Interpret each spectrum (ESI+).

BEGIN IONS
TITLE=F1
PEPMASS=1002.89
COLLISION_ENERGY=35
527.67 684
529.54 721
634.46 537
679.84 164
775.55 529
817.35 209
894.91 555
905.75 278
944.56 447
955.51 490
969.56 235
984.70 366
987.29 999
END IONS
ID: Likely multiply charged ion. This ion alone may not settle the call. The spectrum may be mixed. Observed at 47.9 min.

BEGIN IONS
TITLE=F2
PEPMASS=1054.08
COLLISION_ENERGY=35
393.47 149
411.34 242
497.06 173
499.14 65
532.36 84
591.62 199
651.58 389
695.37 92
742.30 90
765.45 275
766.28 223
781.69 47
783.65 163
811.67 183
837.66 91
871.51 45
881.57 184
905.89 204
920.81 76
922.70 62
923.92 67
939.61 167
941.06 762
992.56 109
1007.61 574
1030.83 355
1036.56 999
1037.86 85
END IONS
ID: Likely multiply charged ion. This ion alone may not settle the call. The spectrum may be mixed. Observed at 48.2 min.

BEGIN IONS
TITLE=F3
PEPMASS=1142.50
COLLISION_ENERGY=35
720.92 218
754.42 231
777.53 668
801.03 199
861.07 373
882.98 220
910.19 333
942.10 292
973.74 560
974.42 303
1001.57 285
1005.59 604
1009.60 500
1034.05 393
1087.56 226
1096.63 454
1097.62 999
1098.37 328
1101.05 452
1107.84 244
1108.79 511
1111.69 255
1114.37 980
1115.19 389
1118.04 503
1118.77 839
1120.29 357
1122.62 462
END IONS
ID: Likely multiply charged ion. This ion alone may not settle the call. The spectrum may be mixed. Observed at 48.5 min.

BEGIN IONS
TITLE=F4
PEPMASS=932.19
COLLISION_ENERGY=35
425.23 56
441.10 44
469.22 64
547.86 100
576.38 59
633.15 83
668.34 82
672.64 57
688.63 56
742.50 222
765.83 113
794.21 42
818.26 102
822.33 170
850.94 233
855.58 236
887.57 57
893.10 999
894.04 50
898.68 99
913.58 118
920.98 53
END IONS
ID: Likely multiply charged ion. This ion alone may not settle the call. The spectrum may be mixed. Observed at 53.4 min.

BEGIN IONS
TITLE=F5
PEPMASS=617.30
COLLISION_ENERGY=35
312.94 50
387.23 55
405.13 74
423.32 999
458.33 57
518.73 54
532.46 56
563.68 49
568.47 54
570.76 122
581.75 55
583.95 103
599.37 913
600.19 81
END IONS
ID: Likely multiply charged ion. This ion alone may not settle the call. The spectrum may be mixed. Observed at 59.1 min.

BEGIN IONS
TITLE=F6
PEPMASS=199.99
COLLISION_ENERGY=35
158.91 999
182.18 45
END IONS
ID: Likely inorganic or metal-containing ion. The spectrum may be mixed. Observed at 74.2 min.

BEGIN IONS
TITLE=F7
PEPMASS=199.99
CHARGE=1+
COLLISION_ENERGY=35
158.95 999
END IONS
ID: Likely inorganic or metal-containing ion. The spectrum may be mixed. Observed at 77.3 min.

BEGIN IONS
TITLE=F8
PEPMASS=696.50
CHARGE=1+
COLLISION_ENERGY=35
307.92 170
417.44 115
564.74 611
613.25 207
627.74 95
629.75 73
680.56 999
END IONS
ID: Likely inorganic or metal-containing ion. Observed at 96.1 min.

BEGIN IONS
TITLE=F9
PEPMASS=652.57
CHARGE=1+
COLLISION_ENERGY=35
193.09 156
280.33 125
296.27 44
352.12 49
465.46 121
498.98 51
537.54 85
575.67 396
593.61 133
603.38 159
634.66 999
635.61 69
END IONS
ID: Likely inorganic or metal-containing ion. Observed at 98.4 min.

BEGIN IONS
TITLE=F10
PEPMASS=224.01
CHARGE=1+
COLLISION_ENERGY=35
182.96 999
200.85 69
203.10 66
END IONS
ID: Likely inorganic or metal-containing ion. The spectrum may be mixed. Observed at 105.1 min.

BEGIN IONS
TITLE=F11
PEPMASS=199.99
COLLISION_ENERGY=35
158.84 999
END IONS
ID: Likely inorganic or metal-containing ion. Observed at 105.1 min.

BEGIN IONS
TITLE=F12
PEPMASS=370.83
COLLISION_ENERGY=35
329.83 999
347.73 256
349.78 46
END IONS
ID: Likely inorganic or metal-containing ion. Observed at 105.2 min.

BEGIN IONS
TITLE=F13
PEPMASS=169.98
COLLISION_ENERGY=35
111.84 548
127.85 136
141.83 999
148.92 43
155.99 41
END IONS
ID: Likely inorganic or metal-containing ion. Observed at 105.2 min.

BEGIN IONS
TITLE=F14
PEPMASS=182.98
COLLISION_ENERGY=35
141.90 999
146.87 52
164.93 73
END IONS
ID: Likely inorganic or metal-containing ion. Observed at 105.2 min.

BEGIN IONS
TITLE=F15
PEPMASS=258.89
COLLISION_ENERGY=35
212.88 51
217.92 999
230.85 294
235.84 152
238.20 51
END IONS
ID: Likely inorganic or metal-containing ion. Observed at 105.3 min.

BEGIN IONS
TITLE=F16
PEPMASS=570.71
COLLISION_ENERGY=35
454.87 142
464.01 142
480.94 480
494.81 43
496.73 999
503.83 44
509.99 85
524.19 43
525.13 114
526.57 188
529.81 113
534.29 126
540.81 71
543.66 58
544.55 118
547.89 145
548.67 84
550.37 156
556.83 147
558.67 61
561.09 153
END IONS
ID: Likely inorganic or metal-containing ion. Observed at 105.5 min.

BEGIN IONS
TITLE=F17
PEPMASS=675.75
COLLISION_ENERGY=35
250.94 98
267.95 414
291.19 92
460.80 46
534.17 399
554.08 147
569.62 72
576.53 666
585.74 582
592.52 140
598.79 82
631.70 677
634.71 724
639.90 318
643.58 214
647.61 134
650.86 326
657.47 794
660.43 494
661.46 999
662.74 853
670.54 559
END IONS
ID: Likely inorganic or metal-containing ion. Observed at 105.5 min.

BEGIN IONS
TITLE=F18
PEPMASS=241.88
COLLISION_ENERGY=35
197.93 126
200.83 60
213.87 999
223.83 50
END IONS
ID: Likely inorganic or metal-containing ion. Observed at 105.6 min.

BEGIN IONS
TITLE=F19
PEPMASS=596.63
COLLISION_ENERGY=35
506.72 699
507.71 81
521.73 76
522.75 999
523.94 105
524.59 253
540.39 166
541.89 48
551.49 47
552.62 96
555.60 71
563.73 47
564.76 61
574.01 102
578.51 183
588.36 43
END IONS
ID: Likely inorganic or metal-containing ion. Observed at 105.6 min.

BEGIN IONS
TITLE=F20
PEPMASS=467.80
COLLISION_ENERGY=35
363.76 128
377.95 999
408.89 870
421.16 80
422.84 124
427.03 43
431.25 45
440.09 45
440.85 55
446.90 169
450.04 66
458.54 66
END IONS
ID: Likely inorganic or metal-containing ion. Observed at 105.7 min.

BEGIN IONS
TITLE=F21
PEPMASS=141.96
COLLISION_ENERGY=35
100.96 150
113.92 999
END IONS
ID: Likely inorganic or metal-containing ion. The spectrum may be mixed. Observed at 105.7 min.

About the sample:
Listed for the study as a whole: food metagenome, blank sample
Mass spectrometer: LTQ-FT (Thermo Fisher Scientific)
Sample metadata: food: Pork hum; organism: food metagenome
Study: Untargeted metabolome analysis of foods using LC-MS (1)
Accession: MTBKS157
